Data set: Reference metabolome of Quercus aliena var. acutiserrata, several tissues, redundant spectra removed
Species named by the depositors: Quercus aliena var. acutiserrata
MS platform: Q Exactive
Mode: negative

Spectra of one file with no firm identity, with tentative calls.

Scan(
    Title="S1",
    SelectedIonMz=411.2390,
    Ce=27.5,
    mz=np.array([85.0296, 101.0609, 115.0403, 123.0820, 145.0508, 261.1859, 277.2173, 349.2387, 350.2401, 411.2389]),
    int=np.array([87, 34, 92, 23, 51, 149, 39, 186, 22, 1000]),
    label=["C4H5O2-", "C5H9O2-", "C5H7O3-", "C8H11O-", "C6H9O4-", "C17H25O2-", "C18H29O2-", "C21H33O4- (CH2O3 lost)", "", "precursor"]
)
Ion formula probably C22H35O7-.

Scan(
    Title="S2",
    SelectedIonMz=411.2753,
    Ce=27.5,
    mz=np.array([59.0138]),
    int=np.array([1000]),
    label=["C2H3O2-"]
)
Ion formula probably C23H39O6-.

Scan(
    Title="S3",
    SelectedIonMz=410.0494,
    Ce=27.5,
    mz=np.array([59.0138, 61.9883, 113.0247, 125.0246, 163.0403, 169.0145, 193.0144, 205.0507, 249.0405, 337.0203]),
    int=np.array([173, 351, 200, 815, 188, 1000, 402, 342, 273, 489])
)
By mass alone: 125.0246 C6H5O3-, 113.0247 C5H5O3-, 59.0138 C2H3O2-. Ranked ion formulas (unconfirmed): C13H17NO12P- (score 0.37, explains 93%). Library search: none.

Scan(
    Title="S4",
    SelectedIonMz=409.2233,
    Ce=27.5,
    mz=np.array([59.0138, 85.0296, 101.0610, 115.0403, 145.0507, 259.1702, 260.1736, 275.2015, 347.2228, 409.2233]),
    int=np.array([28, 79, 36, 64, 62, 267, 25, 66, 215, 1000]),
    label=["C2H3O2-", "C4H5O2-", "C5H9O2-", "C5H7O3-", "C6H9O4-", "C17H23O2-", "", "C18H27O2-", "C21H31O4- (CH2O3 lost)", "precursor"]
)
Likely formula C22H34O7 ([M-H]-, ion C22H33O7-).

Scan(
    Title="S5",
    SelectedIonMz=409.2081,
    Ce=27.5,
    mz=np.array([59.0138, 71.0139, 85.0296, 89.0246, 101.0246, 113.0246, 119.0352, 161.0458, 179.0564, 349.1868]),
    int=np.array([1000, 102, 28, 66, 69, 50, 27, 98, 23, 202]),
    label=["C2H3O2-", "C3H3O2-", "", "C3H5O3-", "C4H5O3-", "C5H5O3-", "", "C6H9O5-", "", "C16H29O8- (C2H4O2 lost)"]
)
Ion formula probably C18H33O10-.

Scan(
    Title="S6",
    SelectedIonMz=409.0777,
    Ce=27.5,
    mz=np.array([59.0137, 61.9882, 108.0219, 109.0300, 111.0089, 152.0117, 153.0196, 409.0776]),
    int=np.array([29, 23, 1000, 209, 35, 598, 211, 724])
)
Ranked ion formulas (unconfirmed): C18H17O11- (score 0.90, explains 97%). If right, neutral C18H18O11, [M-H]-. Assuming C18H17O11-: fragments: 153.0196 C7H5O4-, 109.0300 C6H5O2-. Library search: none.

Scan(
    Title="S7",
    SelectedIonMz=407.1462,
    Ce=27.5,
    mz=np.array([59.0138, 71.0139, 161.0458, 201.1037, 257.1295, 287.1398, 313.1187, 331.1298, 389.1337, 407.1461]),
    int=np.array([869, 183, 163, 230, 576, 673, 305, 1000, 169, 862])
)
By mass alone: 161.0458 C6H9O5-, 71.0139 C3H3O2-, 59.0138 C2H3O2-. Ranked ion formulas (unconfirmed): C19H23N2O8- (score 0.43, explains 85%). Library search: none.

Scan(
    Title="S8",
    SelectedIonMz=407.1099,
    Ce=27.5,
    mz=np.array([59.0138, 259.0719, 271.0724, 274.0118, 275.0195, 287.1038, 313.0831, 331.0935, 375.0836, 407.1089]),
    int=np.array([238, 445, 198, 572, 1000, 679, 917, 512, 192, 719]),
    label=["C2H3O2-", "C13H11N2O4-", "C14H11N2O4-", "", "C13H7O7-", "C15H15N2O4-", "C16H13N2O5- (C2H6O4 lost)", "C16H15N2O6- (C2H4O3 lost)", "C17H15N2O8- (CH4O lost)", "precursor"]
)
Likely formula C18H20N2O9 ([M-H]-, ion C18H19N2O9-).
